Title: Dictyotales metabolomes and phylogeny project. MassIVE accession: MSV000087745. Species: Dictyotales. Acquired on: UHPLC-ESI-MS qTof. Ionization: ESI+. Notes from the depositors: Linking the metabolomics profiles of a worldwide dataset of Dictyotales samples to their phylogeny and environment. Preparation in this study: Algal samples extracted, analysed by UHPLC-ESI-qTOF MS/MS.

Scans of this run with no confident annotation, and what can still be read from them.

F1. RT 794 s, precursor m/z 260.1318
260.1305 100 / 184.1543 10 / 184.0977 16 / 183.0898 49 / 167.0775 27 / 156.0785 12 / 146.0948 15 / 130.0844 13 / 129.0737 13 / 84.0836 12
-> No formula scored well. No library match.

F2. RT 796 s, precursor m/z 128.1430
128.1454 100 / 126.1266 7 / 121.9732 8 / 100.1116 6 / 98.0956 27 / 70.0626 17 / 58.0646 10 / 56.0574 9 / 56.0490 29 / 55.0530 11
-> Mass differences fit C2H4 to 100.1116. Small ions: 126.1266 C8H16N+, 100.1116 C6H14N+, 98.0956 C6H12N+, 58.0646 C3H8N+, 56.0490 C3H6N+. No formula scored well. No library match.

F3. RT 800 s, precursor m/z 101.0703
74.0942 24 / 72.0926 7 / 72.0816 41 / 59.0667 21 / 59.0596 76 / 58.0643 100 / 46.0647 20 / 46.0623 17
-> Ion C4H9N2O+, likely [M+H]+ of C4H8N2O; structure open.
Peaks:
- 59.0596 C2H7N2+ loss of C2H2O
- 58.0643 C3H8N+ loss of HNCO
- 46.0647 C2H8N+ loss of C2HNO

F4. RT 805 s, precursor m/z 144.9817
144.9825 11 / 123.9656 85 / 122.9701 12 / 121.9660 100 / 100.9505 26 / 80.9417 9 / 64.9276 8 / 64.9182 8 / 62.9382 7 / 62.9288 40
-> Likely inorganic or metal-containing ion.

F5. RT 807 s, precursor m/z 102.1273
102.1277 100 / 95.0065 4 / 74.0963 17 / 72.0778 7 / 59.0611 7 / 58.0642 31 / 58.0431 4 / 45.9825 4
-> Ion C6H16N+, likely [M+H]+ of C6H15N; structure open. Likely class: Organonitrogen compounds. This scan alone may not settle the call.
Possible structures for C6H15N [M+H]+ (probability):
- Triethylamine, CCN(CC)CC, p=35%
- hexylamine, CCCCCCN, p=19%
- methanidyl(pentan-2-yl)azanium, [CH2-][NH2+]C(C)CCC, p=7%
- none of these, p=39%
Peaks:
- 102.1277 precursor
- 74.0963 C4H12N+ loss of C2H4
- 58.0642 C3H8N+ loss of C3H8

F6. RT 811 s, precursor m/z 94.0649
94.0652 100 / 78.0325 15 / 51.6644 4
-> The ion is C6H8N+. This scan alone may not settle the call.

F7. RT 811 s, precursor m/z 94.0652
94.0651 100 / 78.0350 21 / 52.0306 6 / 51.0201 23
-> The ion is C6H8N+. This scan alone may not settle the call.

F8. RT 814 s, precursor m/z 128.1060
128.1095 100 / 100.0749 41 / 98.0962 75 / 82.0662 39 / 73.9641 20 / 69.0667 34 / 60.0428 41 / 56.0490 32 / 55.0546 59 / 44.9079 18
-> Ion C7H14NO+, likely [M+H]+ of C7H13NO; structure open. This scan alone may not settle the call.
Peaks:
- 100.0749 C5H10NO+ loss of C2H4
- 98.0962 C6H12N+ loss of CH2O
- 56.0490 C3H6N+ loss of C4H8O
- 55.0546 C4H7+ loss of C3H7NO

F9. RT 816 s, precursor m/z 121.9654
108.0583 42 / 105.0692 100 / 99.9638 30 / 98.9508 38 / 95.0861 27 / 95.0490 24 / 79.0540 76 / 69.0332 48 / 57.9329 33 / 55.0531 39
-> No formula scored well. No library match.

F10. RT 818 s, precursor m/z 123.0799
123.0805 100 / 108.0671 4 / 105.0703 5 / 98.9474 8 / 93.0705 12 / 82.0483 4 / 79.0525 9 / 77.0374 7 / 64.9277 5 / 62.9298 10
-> The ion is C8H11O+.

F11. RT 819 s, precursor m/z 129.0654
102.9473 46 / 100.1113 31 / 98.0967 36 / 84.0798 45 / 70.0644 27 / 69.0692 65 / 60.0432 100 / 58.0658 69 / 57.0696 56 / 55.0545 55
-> The ion is C5H9N2O2+. This scan alone may not settle the call.

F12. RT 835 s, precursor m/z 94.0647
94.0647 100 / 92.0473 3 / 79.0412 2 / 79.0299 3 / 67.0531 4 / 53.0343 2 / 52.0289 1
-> The ion is C6H8N+.

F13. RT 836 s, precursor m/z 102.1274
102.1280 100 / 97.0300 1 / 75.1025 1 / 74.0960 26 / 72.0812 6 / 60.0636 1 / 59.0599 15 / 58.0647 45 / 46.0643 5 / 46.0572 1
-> Likely Triethylamine, CCN(CC)CC (C6H15N, [M+H]+). Likely class: Organonitrogen compounds.
Possible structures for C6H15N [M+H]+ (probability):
- Triethylamine, CCN(CC)CC, p=82%
- none of these, p=18%
Peaks:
- 102.1280 precursor
- 74.0960 C4H12N+ loss of C2H4
- 72.0812 C4H10N+ loss of C2H6
- 58.0647 C3H8N+ loss of C3H8
- 46.0643 C2H8N+ loss of C4H8

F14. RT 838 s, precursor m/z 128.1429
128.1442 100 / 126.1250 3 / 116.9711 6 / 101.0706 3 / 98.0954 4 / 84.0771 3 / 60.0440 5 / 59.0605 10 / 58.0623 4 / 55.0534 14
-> The ion is C8H18N+. This scan alone may not settle the call.

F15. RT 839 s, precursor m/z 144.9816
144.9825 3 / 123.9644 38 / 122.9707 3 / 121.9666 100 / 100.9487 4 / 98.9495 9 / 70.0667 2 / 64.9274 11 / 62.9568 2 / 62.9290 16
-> Likely inorganic or metal-containing ion.
